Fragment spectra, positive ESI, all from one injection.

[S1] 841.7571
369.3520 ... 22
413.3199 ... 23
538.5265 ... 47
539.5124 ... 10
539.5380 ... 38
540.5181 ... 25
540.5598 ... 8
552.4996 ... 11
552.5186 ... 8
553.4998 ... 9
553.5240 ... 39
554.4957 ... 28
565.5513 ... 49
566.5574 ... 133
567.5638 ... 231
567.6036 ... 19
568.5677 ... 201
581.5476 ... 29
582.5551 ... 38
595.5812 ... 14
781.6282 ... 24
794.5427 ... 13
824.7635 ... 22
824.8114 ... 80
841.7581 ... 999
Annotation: The ion is C53H102NaO5+. This ion alone may not settle the call. It comes off at 11.2 min.

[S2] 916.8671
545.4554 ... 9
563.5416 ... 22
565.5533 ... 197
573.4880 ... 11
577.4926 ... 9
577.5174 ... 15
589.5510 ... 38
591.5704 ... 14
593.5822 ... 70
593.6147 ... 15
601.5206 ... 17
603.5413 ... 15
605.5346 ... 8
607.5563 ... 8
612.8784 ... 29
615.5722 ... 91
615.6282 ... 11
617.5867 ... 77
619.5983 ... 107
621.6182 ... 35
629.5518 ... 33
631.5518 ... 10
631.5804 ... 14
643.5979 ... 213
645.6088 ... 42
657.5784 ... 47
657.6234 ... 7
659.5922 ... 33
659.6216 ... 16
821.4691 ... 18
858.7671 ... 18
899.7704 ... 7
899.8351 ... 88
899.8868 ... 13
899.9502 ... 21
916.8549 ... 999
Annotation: Tentative composition C59H114NO5+. A better scan would help confirm this. It comes off at 11.3 min.

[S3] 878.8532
563.5359 ... 88
565.5425 ... 55
565.5628 ... 73
577.5184 ... 228
577.5627 ... 123
578.5280 ... 46
579.5333 ... 200 <C37H71O4+>
579.5674 ... 368
591.5228 ... 43
591.5651 ... 257
593.5625 ... 41
593.5901 ... 32
604.5401 ... 69
605.5840 ... 999 <C40H77O3+>
861.8290 ... 164 <C56H109O5+ loss of NH3>
861.8743 ... 38
Annotation: Ion C56H112NO5+, likely [M+NH4]+ of C56H108O5; structure open. It comes off at 11.4 min.

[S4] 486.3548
88.1133 ... 296
413.2646 ... 999 <C24H38NaO4+ loss of C4H11N>
486.3540 ... 695 <C28H49NNaO4+ (precursor)>
Annotation: Tentative composition C28H49NNaO4+. This ion alone may not settle the call. It comes off at 16.6 min.

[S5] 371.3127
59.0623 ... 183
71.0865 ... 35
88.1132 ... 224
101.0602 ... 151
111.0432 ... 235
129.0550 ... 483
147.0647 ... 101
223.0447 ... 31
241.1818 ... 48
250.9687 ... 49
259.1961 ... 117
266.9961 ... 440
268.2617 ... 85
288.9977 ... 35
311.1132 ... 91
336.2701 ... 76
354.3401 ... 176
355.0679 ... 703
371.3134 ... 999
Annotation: Ion C22H43O4+, likely [M+H]+ of C22H42O4; structure open. It comes off at 17.1 min.

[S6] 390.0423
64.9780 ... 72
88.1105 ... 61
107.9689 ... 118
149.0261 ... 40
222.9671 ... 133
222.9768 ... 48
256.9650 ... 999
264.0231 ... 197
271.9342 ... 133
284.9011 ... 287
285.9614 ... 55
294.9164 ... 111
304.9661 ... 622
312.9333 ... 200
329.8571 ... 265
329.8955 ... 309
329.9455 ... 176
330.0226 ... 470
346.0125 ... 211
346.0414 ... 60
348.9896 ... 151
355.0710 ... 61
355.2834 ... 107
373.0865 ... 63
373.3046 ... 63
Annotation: Reads as inorganic or metal-containing ion. It comes off at 17.6 min.

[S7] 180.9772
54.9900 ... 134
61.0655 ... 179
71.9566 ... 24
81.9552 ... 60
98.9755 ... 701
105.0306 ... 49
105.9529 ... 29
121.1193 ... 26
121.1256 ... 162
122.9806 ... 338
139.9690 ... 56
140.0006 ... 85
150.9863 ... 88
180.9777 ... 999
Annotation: Reads as inorganic or metal-containing ion. It comes off at 17.8 min.

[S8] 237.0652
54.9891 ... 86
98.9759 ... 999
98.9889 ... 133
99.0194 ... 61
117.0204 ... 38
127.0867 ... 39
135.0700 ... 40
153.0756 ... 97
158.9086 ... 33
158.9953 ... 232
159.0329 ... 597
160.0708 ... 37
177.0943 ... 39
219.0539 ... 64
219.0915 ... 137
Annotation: Reads as metal adduct ion. It comes off at 18.0 min.

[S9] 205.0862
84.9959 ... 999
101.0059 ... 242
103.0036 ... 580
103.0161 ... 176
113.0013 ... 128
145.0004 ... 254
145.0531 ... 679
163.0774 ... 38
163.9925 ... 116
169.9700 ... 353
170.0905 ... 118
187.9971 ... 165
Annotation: Probably not a sample metabolite as such: calcium adduct ion, CaC6H17N2O3+. A better scan would help confirm this. It comes off at 18.3 min.

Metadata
Sample origin: Homo sapiens
Material: plasma
Project: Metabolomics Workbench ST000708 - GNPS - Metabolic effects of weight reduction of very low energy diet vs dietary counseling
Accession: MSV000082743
